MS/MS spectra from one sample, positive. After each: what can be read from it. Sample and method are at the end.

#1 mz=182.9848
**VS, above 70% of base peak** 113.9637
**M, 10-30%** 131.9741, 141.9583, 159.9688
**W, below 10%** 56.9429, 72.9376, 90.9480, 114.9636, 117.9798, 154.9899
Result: Reads as inorganic or metal-containing ion. Estimated probability 0.80. RT = 5.4 min

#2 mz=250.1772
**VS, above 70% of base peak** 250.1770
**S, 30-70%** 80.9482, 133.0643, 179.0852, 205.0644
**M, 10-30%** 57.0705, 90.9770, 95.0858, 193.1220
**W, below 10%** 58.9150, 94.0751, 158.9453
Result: Ion formula C13H25NNaO2+; adduct and structure open. Another ion of the same compound would help confirm this. RT = 5.4 min

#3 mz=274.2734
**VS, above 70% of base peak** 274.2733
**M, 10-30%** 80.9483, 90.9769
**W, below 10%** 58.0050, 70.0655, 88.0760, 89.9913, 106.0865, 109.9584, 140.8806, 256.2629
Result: Ion formula C16H36NO2+; adduct and structure open. RT = 5.4 min

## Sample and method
Sample origin: Homo sapiens
Acquired on: Q Exactive
Study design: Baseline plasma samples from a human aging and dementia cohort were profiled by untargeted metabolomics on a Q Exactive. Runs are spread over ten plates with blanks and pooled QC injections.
Material: blood plasma
Title: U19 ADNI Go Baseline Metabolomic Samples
